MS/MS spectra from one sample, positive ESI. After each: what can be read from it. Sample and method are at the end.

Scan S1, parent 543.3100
{"peaks": [[66.088, 53], [74.060, 312, "C3H8NO+"], [84.081, 462, "C5H10N+"], [86.097, 78, "C5H12N+"], [101.107, 59, "C5H13N2+"], [113.124, 51], [129.102, 683, "C6H13N2O+"], [130.086, 402, "C6H12NO2+"], [140.068, 97], [142.046, 51], [145.097, 115, "C6H13N2O2+"], [147.113, 576, "C6H15N2O2+"], [155.082, 60, "C7H11N2O2+"], [173.092, 125, "C7H13N2O3+"], [197.129, 88, "C10H17N2O2+"], [230.151, 79, "C10H20N3O3+"], [248.160, 272, "C10H22N3O4+"], [267.120, 64], [268.166, 63, "C13H22N3O3+"], [272.086, 58], [283.120, 80, "C15H15N4O2+"], [283.150, 524], [296.159, 63], [543.315, 999, "C24H43N6O8+ precursor"]]}
Best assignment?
Tentative composition C24H43N6O8+. Confidence 0.80. RT 1.4 min.

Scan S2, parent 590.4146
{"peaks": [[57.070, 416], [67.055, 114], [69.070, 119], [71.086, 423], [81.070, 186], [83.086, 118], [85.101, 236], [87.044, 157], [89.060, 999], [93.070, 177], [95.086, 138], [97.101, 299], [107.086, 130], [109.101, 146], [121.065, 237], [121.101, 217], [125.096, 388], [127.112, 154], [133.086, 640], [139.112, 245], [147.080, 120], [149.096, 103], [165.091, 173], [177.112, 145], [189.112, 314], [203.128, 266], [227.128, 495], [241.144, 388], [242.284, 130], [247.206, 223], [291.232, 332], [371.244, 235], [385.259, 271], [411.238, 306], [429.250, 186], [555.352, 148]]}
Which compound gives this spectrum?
Small ions: 109.101 C8H13+, 107.086 C8H11+, 97.101 C7H13+, 95.086 C7H11+, 93.070 C7H9+, 89.060 C4H9O2+, 87.044 C4H7O2+, 85.101 C6H13+, 83.086 C6H11+, 81.070 C6H9+, 71.086 C5H11+, 69.070 C5H9+, 67.055 C5H7+, 57.070 C4H9+. Often a marker: 89.060 (polyethylene glycol unit); isomers are possible. No confident formula. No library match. RT 5.4 min.

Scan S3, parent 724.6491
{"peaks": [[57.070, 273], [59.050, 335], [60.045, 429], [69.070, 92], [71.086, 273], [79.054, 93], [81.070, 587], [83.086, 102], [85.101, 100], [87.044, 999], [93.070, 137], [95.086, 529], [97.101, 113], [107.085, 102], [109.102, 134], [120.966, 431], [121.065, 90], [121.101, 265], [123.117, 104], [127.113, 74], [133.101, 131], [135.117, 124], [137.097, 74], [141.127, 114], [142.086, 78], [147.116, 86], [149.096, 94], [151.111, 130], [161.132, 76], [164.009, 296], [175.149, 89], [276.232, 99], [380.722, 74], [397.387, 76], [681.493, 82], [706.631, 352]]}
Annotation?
Small ions: 161.132 C12H17+, 137.097 C9H13O+, 135.117 C10H15+, 127.113 C8H15O+, 123.117 C9H15+, 121.065 C8H9O+, 109.102 C8H13+, 107.085 C8H11+, 97.101 C7H13+, 95.086 C7H11+, 93.070 C7H9+, 87.044 C4H7O2+, 85.101 C6H13+, 83.086 C6H11+, 81.070 C6H9+, 79.054 C6H7+, 71.086 C5H11+, 69.070 C5H9+, 60.045 C2H6NO+, 59.050 C3H7O+, 57.070 C4H9+. No confident formula. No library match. RT 7.3 min.

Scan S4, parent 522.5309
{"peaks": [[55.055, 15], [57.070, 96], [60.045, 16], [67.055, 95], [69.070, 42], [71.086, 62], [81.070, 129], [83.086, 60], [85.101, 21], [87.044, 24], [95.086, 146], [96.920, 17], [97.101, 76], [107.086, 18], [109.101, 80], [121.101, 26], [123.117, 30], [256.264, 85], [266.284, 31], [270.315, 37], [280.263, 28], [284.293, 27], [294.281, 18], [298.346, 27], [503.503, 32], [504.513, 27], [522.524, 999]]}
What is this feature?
Small ions: 123.117 C9H15+, 109.101 C8H13+, 107.086 C8H11+, 97.101 C7H13+, 95.086 C7H11+, 87.044 C4H7O2+, 85.101 C6H13+, 83.086 C6H11+, 81.070 C6H9+, 71.086 C5H11+, 69.070 C5H9+, 67.055 C5H7+, 60.045 C2H6NO+, 57.070 C4H9+, 55.055 C4H7+. No confident formula. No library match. RT 7.2 min.

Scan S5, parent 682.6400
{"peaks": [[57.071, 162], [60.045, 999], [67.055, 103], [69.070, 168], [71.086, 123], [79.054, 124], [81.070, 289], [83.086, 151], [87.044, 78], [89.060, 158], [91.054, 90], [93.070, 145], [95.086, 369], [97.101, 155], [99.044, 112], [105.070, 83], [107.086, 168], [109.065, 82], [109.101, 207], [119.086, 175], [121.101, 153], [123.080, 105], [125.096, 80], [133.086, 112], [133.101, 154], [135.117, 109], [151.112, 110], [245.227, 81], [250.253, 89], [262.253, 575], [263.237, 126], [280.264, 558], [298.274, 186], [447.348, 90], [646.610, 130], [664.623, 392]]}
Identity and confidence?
Small ions: 135.117 C10H15+, 119.086 C9H11+, 109.101 C8H13+, 107.086 C8H11+, 105.070 C8H9+, 99.044 C5H7O2+, 97.101 C7H13+, 95.086 C7H11+, 93.070 C7H9+, 91.054 C7H7+, 89.060 C4H9O2+, 87.044 C4H7O2+, 83.086 C6H11+, 81.070 C6H9+, 79.054 C6H7+, 71.086 C5H11+, 69.070 C5H9+, 67.055 C5H7+, 60.045 C2H6NO+, 57.071 C4H9+. Often a marker: 89.060 (polyethylene glycol unit); isomers are possible. No confident formula. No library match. RT 5.9 min.

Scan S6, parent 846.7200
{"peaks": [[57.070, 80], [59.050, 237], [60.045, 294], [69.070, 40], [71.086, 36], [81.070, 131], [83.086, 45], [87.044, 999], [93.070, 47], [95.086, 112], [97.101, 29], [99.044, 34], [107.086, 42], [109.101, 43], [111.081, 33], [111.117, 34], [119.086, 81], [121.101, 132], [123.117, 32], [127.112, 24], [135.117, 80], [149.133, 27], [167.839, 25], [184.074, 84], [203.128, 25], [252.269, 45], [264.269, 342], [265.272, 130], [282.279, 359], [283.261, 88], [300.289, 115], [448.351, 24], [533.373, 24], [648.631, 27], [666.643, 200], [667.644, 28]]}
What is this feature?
Small ions: 135.117 C10H15+, 119.086 C9H11+, 95.086 C7H11+, 87.044 C4H7O2+, 81.070 C6H9+, 60.045 C2H6NO+, 59.050 C3H7O+, 57.070 C4H9+. No confident formula. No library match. RT 6.6 min.

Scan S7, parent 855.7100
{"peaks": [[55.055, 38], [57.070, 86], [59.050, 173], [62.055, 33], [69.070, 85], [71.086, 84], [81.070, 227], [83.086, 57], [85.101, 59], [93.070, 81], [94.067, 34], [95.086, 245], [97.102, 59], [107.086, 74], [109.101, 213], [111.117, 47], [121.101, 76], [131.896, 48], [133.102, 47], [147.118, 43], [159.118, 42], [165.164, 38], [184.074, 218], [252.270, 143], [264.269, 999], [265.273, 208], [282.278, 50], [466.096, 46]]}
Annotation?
Small ions: 109.101 C8H13+, 107.086 C8H11+, 97.102 C7H13+, 95.086 C7H11+, 93.070 C7H9+, 85.101 C6H13+, 83.086 C6H11+, 81.070 C6H9+, 71.086 C5H11+, 69.070 C5H9+, 59.050 C3H7O+, 57.070 C4H9+. No confident formula. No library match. RT 7.4 min.

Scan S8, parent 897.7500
{"peaks": [[57.034, 112, "C3H5O+"], [57.070, 27], [59.050, 999, "C3H7O+"], [67.055, 24], [69.070, 22], [71.086, 29], [81.070, 75, "C6H9+"], [83.086, 74, "C6H11+"], [87.044, 302, "C4H7O2+"], [88.047, 22], [93.070, 26], [95.086, 80, "C7H11+"], [97.101, 25], [99.080, 27], [107.086, 25], [109.101, 36], [115.076, 24], [117.091, 280, "C6H13O2+"], [121.101, 38], [147.117, 21], [159.118, 25], [175.133, 97, "C9H19O3+"], [221.767, 21], [319.227, 25], [447.346, 21], [585.416, 25], [628.057, 23], [801.664, 25]]}
What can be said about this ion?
Tentative composition C55H102NaO7+. Confidence 0.51. RT 7.5 min.

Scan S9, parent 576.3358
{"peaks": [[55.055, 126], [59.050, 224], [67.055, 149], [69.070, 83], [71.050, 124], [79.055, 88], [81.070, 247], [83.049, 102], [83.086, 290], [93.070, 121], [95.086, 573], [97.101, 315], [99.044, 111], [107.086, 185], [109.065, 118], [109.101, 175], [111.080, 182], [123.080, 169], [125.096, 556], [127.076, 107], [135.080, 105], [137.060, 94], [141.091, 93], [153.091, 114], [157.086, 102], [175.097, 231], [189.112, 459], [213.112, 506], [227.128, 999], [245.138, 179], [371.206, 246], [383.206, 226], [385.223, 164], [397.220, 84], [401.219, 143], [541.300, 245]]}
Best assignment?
Losses from the precursor: H2O + NH3 to 541.300. Small ions: 157.086 C8H13O3+, 127.076 C7H11O2+, 109.101 C8H13+, 109.065 C7H9O+, 107.086 C8H11+, 97.101 C7H13+, 95.086 C7H11+, 93.070 C7H9+, 83.086 C6H11+, 83.049 C5H7O+, 81.070 C6H9+, 79.055 C6H7+, 71.050 C4H7O+, 69.070 C5H9+, 67.055 C5H7+, 59.050 C3H7O+, 55.055 C4H7+. Formula candidates: C28H50NO11+, score 0.23; C32H50NO6S+, score 0.13. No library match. RT 4.7 min.

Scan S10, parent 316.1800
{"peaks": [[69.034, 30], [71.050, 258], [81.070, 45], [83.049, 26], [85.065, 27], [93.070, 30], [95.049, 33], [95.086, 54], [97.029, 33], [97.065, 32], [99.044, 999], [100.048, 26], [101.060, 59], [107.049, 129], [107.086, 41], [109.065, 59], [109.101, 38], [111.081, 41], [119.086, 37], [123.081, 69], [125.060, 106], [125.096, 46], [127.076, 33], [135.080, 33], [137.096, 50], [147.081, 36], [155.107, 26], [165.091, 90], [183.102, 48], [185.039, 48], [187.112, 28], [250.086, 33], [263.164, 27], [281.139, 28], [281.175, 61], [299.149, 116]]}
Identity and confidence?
Small ions: 109.065 C7H9O+, 101.060 C5H9O2+, 95.086 C7H11+, 71.050 C4H7O+. No confident formula. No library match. RT 3.3 min.

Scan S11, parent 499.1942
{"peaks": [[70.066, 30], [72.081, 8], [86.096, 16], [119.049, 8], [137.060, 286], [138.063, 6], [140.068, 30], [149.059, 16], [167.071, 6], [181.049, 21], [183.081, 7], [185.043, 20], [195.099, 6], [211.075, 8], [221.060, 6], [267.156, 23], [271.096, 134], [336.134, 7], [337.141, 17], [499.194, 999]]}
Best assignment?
Small ions: 86.096 C5H12N+, 70.066 C4H8N+. No confident formula. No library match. RT 2.2 min.

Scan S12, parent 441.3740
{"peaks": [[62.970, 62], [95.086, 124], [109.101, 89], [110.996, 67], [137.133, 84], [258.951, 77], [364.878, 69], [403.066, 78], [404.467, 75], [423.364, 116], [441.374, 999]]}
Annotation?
Composition C30H49O2+; not identified further. RT 0.1 min.

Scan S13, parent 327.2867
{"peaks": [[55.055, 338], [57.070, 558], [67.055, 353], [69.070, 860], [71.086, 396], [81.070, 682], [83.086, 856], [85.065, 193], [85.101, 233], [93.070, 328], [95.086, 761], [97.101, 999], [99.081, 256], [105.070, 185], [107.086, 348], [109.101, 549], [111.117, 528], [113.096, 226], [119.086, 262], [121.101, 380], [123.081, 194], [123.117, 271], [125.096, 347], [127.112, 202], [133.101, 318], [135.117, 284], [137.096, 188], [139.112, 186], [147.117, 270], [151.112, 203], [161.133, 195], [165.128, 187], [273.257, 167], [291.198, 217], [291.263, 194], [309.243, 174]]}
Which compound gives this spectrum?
Small ions: 123.117 C9H15+, 119.086 C9H11+, 111.117 C8H15+, 109.101 C8H13+, 107.086 C8H11+, 105.070 C8H9+, 99.081 C6H11O+, 97.101 C7H13+, 95.086 C7H11+, 93.070 C7H9+, 85.101 C6H13+, 85.065 C5H9O+, 83.086 C6H11+, 81.070 C6H9+, 71.086 C5H11+, 69.070 C5H9+, 67.055 C5H7+, 57.070 C4H9+, 55.055 C4H7+. No confident formula. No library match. RT 5.1 min.

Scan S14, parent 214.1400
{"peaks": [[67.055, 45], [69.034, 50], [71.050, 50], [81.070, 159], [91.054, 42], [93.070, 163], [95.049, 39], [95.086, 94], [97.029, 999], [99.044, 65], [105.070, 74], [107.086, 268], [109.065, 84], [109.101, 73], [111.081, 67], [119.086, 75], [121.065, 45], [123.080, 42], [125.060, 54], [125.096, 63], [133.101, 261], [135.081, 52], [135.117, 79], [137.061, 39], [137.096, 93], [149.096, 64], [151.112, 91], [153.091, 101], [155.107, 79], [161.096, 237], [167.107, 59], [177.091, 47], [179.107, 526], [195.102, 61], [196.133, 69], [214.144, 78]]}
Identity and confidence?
No confident formula. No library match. RT 2.4 min.

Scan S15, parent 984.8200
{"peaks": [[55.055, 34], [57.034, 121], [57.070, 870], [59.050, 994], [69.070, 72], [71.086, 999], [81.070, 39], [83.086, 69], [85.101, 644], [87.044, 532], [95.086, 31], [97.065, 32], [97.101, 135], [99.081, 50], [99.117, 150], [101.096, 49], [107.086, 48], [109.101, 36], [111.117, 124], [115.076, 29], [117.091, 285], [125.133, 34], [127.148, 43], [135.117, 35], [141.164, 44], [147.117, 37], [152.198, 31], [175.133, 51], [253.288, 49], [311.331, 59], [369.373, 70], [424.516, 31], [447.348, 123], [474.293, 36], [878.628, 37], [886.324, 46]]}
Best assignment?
Small ions: 117.091 C6H13O2+, 111.117 C8H15+, 99.117 C7H15+, 99.081 C6H11O+, 97.101 C7H13+, 87.044 C4H7O2+, 85.101 C6H13+, 83.086 C6H11+, 71.086 C5H11+, 69.070 C5H9+, 59.050 C3H7O+, 57.070 C4H9+, 57.034 C3H5O+. No confident formula. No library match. RT 7.3 min.

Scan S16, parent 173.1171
{"peaks": [[56.965, 169], [57.034, 132, "C3H5O+"], [58.066, 230], [67.055, 229, "C5H7+"], [69.070, 136, "C5H9+"], [71.050, 230, "C4H7O+"], [81.070, 350, "C6H9+"], [83.049, 176, "C5H7O+"], [85.029, 112, "C4H5O2+"], [85.065, 258, "C5H9O+"], [90.903, 115], [93.070, 250, "C7H9+"], [95.049, 269, "C6H7O+"], [95.086, 439, "C7H11+"], [97.065, 800, "C6H9O+"], [99.044, 480, "C5H7O2+"], [99.081, 614, "C6H11O+"], [109.065, 499, "C7H9O+"], [109.101, 322, "C8H13+"], [111.080, 160, "C7H11O+"], [113.060, 169, "C6H9O2+"], [115.076, 149, "C6H11O2+"], [122.019, 604], [127.075, 474, "C7H11O2+"], [128.107, 157], [130.046, 131], [132.004, 211], [137.060, 349], [137.096, 216, "C9H13O+"], [148.977, 145], [149.941, 344], [149.961, 187], [150.014, 999], [155.071, 263], [155.107, 841, "C9H15O2+"], [157.049, 114]]}
Which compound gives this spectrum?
C9H17O3+; most likely C9H16O3 as [M+H]+. No structure assigned. Confidence 0.82. RT 0.6 min.

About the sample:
Source: Homo sapiens
Instrument: Q Exactive
Preparation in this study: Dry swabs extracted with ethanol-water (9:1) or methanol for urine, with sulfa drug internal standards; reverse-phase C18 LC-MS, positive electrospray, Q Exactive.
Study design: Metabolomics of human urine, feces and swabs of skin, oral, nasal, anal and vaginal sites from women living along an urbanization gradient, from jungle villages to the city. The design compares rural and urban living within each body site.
Material: vagina
Extract: ethanol-water (9:1)
Clinical group: healthy
Method: C18 positive ESI, Q Exactive
Dataset: Amerindians UrbanizationGradient
MassIVE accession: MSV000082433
